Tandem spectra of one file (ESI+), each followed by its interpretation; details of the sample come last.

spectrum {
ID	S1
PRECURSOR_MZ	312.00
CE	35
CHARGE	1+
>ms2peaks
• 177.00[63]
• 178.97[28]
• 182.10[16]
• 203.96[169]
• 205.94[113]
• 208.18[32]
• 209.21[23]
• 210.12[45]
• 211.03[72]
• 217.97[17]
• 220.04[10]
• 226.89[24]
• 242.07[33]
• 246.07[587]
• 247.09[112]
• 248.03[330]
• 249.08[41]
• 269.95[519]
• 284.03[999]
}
Likely inorganic or metal-containing ion. A better scan would help confirm this. Retention 328 s.

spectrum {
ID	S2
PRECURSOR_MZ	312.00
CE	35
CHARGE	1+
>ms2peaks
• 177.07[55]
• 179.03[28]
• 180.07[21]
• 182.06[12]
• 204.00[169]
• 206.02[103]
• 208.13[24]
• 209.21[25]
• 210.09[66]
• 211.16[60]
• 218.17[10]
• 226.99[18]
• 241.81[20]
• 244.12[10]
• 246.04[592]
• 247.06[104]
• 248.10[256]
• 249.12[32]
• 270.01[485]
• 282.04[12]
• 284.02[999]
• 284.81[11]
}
Likely inorganic or metal-containing ion. A better scan would help confirm this. Retention 320 s.

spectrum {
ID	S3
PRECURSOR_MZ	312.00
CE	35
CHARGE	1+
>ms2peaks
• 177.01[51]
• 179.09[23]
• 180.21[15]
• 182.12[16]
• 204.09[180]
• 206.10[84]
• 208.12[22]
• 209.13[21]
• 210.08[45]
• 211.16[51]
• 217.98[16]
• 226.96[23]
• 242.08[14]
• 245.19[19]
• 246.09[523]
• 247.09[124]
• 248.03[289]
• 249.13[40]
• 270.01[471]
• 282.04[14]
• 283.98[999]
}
Likely inorganic or metal-containing ion. A better scan would help confirm this. Retention 322 s.

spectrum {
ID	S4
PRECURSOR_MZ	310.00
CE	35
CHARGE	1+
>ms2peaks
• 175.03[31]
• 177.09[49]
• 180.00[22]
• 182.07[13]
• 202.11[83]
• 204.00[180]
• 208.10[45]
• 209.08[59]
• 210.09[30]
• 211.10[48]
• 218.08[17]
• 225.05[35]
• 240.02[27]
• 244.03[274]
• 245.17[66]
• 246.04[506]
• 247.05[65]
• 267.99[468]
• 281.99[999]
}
Likely inorganic or metal-containing ion. A better scan would help confirm this. Retention 326 s.

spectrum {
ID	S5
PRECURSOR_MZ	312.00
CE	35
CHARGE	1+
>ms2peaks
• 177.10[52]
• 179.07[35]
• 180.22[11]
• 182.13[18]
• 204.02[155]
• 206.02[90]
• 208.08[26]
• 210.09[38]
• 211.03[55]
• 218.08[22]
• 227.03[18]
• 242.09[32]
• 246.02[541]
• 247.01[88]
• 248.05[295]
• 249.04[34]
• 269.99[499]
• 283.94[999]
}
Likely inorganic or metal-containing ion. A better scan would help confirm this. Retention 323 s.

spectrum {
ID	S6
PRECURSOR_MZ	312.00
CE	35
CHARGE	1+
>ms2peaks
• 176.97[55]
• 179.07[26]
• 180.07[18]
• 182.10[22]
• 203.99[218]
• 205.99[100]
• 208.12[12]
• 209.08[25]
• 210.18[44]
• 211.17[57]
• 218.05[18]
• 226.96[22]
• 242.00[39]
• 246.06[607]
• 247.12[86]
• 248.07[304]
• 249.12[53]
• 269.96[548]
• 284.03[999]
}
Likely inorganic or metal-containing ion. A better scan would help confirm this. Retention 325 s.

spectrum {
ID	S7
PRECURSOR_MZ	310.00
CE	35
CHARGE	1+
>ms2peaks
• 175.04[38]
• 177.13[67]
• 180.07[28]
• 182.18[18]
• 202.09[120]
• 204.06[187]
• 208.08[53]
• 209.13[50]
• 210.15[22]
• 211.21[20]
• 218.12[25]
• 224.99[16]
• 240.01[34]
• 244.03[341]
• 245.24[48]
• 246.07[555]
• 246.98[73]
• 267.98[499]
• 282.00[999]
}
Likely inorganic or metal-containing ion. A better scan would help confirm this. Retention 324 s.

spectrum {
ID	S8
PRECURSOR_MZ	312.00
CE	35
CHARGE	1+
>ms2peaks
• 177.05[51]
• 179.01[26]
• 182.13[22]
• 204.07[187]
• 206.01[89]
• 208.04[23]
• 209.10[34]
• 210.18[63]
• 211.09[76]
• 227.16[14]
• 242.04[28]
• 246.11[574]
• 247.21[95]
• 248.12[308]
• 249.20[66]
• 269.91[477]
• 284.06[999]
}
Likely inorganic or metal-containing ion. A better scan would help confirm this. Retention 326 s.

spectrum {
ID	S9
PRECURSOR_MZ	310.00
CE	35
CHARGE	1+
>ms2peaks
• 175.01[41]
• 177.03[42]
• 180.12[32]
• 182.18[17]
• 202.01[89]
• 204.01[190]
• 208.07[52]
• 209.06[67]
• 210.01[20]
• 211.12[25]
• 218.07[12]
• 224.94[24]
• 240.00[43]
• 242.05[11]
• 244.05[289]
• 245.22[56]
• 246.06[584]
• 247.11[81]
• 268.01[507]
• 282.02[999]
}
Likely inorganic or metal-containing ion. A better scan would help confirm this. Retention 321 s.

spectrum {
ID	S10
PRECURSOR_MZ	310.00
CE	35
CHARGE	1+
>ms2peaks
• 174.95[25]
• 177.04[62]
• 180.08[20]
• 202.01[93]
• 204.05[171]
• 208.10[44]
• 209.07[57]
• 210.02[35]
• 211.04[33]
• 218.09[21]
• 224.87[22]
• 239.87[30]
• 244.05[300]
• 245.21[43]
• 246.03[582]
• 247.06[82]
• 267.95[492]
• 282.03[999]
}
Likely inorganic or metal-containing ion. A better scan would help confirm this. Retention 317 s.

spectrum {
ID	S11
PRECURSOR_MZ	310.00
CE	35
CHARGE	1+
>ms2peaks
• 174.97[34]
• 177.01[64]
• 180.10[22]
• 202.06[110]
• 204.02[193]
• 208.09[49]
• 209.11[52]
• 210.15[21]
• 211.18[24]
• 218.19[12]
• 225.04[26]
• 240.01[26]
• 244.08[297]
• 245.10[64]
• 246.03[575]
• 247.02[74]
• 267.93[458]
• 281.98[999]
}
Likely inorganic or metal-containing ion. A better scan would help confirm this. Retention 315 s.

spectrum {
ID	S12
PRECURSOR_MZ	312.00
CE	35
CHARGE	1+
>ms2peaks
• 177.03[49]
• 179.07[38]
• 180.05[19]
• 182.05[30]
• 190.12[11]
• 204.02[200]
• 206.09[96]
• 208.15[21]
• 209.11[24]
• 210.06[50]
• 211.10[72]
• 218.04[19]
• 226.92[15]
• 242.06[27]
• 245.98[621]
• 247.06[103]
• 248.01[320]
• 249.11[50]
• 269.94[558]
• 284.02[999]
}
Likely inorganic or metal-containing ion. A better scan would help confirm this. Retention 317 s.

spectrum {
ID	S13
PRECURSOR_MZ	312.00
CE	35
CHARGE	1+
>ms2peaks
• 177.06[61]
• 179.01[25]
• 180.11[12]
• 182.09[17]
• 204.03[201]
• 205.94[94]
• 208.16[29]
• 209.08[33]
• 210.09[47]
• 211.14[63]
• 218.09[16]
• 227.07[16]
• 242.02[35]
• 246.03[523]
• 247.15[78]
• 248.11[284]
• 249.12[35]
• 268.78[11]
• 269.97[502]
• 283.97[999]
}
Likely inorganic or metal-containing ion. A better scan would help confirm this. Retention 315 s.

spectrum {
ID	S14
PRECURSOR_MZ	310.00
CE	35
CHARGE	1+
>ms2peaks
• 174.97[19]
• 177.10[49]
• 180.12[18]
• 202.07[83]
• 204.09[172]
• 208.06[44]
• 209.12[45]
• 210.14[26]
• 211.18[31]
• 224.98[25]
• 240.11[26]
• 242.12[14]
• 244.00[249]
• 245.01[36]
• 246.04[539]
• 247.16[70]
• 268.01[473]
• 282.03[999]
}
Likely inorganic or metal-containing ion. A better scan would help confirm this. Retention 323 s.

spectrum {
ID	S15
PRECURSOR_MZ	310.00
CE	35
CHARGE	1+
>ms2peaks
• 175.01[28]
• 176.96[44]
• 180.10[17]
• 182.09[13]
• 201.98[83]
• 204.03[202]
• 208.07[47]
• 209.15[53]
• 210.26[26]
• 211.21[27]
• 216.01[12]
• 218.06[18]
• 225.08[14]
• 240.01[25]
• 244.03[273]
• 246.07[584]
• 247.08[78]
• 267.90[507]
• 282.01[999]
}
Likely inorganic or metal-containing ion. A better scan would help confirm this. Retention 328 s.

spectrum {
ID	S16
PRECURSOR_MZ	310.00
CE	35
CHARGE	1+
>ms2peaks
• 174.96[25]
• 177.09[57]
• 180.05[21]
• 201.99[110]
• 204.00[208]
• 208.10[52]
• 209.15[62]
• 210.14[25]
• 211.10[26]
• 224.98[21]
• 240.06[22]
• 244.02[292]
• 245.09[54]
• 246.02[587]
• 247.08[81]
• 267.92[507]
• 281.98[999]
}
Likely inorganic or metal-containing ion. Retention 320 s.

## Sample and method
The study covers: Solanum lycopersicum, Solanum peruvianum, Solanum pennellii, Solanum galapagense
Mass spectrometer: LTQ-FT (Thermo Fisher Scientific)
Sample: organism: Solanum pennellii; tissue: fruit; cultivar: LA0716
Project: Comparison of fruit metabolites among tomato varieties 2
